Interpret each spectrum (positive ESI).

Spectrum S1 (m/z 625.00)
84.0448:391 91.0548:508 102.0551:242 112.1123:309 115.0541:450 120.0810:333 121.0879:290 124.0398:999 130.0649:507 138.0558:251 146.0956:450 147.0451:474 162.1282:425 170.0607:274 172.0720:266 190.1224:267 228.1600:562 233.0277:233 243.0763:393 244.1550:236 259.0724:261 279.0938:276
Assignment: Likely inorganic or metal-containing ion. A better scan would help confirm this. Elutes at 2.6 min.

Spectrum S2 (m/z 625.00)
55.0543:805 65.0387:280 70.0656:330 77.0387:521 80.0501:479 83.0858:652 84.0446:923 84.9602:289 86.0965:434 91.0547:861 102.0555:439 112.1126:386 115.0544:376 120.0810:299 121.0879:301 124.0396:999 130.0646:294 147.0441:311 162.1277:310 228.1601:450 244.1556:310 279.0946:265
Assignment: Likely inorganic or metal-containing ion. A better scan would help confirm this. Elutes at 2.6 min.

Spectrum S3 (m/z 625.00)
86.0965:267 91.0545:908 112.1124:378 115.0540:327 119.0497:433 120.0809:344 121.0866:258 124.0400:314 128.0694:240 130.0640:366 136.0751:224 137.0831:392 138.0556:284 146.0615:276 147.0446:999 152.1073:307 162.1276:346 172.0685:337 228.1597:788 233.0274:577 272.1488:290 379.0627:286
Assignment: Likely inorganic or metal-containing ion. A better scan would help confirm this. Elutes at 2.6 min.

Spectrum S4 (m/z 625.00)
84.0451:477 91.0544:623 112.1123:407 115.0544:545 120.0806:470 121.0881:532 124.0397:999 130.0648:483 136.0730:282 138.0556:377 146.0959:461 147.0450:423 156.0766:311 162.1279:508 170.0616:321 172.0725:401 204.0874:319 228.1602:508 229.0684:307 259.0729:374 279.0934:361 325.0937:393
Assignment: Likely inorganic or metal-containing ion. A better scan would help confirm this. Elutes at 2.5 min.

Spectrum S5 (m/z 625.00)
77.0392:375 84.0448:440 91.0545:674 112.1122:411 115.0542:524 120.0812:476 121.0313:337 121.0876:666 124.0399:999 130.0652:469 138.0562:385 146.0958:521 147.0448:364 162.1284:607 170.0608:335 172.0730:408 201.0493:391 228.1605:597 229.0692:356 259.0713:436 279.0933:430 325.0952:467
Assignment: Likely inorganic or metal-containing ion. A better scan would help confirm this. Elutes at 2.5 min.

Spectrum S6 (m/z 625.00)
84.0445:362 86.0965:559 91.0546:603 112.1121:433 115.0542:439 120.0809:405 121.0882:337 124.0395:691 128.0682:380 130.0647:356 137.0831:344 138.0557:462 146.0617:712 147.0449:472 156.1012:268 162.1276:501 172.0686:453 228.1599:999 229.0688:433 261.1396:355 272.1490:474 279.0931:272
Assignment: Likely inorganic or metal-containing ion. A better scan would help confirm this. Elutes at 2.6 min.

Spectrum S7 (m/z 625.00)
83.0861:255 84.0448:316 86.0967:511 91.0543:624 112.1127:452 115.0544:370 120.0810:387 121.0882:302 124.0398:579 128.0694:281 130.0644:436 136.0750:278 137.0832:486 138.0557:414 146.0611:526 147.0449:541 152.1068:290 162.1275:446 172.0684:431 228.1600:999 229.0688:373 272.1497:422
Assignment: Likely inorganic or metal-containing ion. A better scan would help confirm this. Elutes at 2.6 min.

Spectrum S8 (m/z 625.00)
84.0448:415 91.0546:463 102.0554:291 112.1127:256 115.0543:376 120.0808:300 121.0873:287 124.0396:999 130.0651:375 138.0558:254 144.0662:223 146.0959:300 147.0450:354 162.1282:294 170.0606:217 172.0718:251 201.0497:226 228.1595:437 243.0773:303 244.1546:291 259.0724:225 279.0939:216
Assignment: Likely inorganic or metal-containing ion. A better scan would help confirm this. Elutes at 2.6 min.

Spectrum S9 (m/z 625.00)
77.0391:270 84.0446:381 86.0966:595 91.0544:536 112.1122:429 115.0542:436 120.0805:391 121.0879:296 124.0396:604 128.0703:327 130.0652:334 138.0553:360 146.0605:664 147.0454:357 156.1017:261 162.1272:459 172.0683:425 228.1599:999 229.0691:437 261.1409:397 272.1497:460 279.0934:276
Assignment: Likely inorganic or metal-containing ion. A better scan would help confirm this. Elutes at 2.6 min.

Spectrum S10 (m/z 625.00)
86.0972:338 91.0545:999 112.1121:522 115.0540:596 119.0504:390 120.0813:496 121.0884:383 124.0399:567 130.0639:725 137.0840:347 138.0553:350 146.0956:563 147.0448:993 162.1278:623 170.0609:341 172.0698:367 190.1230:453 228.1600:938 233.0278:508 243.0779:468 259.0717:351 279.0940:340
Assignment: Likely inorganic or metal-containing ion. A better scan would help confirm this. Elutes at 2.6 min.

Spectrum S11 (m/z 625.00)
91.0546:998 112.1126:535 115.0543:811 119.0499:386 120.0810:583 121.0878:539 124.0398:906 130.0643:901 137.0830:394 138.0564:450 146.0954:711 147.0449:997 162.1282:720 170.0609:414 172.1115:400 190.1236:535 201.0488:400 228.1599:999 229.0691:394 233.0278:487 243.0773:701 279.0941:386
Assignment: Likely inorganic or metal-containing ion. A better scan would help confirm this. Elutes at 2.6 min.

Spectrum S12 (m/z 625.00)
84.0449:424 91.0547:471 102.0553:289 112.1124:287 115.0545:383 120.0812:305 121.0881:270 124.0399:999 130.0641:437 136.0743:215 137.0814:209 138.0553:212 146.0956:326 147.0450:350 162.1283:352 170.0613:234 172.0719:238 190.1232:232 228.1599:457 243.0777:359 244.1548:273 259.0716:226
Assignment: Likely inorganic or metal-containing ion. A better scan would help confirm this. Elutes at 2.6 min.

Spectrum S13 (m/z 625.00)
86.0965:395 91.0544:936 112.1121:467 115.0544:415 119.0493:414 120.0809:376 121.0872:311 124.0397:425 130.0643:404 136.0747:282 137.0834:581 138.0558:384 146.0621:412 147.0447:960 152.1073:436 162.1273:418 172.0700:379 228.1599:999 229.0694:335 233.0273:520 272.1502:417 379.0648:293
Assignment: Likely inorganic or metal-containing ion. A better scan would help confirm this. Elutes at 2.6 min.

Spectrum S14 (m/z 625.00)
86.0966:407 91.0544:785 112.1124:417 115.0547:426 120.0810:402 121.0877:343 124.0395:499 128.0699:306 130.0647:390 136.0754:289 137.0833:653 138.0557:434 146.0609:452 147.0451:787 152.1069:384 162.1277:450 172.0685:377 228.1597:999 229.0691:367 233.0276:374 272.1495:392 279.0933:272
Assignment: Likely inorganic or metal-containing ion. A better scan would help confirm this. Elutes at 2.6 min.

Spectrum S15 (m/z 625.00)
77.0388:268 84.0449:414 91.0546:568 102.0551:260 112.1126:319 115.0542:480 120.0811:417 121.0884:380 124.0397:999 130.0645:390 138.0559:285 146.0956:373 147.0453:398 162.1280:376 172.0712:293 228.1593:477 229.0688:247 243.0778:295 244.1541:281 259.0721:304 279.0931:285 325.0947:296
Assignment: Likely inorganic or metal-containing ion. A better scan would help confirm this. Elutes at 2.6 min.

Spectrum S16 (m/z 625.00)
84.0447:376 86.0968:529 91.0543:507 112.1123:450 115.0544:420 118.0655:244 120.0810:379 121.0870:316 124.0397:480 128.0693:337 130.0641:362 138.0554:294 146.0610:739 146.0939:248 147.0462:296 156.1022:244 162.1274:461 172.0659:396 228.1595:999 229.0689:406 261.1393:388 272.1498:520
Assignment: Likely inorganic or metal-containing ion. A better scan would help confirm this. Elutes at 2.6 min.

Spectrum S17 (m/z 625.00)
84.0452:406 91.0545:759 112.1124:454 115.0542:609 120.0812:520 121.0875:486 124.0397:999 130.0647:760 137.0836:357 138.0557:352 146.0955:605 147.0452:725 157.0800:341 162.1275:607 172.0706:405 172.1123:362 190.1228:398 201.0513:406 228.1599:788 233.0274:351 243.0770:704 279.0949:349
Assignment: Likely inorganic or metal-containing ion. A better scan would help confirm this. Elutes at 2.6 min.

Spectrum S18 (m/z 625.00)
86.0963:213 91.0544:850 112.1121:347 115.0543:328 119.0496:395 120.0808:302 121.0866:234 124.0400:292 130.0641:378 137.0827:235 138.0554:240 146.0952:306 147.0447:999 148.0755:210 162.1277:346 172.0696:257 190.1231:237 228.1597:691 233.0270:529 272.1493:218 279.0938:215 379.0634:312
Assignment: Likely inorganic or metal-containing ion. A better scan would help confirm this. Elutes at 2.6 min.

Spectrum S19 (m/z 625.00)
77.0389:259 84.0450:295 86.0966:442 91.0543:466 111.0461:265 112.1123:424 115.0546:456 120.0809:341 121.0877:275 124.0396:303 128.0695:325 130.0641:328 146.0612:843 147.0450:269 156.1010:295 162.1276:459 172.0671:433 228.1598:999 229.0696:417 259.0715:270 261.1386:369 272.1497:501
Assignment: Likely inorganic or metal-containing ion. A better scan would help confirm this. Elutes at 2.6 min.

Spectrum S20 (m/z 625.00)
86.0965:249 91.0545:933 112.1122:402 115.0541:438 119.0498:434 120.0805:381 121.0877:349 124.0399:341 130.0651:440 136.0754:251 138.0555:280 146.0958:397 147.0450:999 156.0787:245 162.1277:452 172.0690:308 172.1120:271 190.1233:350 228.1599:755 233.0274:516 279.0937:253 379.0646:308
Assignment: Likely inorganic or metal-containing ion. A better scan would help confirm this. Elutes at 2.6 min.

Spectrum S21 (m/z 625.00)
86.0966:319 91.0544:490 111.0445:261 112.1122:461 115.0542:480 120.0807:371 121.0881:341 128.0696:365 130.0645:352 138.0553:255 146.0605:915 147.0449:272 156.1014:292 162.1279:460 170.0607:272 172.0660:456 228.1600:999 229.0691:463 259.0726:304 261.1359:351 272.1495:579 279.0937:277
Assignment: Likely inorganic or metal-containing ion. A better scan would help confirm this. Elutes at 2.6 min.

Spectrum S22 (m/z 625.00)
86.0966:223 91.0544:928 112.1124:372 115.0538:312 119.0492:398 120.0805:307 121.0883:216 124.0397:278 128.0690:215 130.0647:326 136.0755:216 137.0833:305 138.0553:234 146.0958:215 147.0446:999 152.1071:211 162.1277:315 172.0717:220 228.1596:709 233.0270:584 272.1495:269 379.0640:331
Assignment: Likely inorganic or metal-containing ion. A better scan would help confirm this. Elutes at 2.6 min.

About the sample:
Source given for the study: cover crops
Method: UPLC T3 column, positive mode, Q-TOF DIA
Setting: hydroponic
Material: root exudate
Dataset: CoverCrop RootExudates LCMS/MS DIA
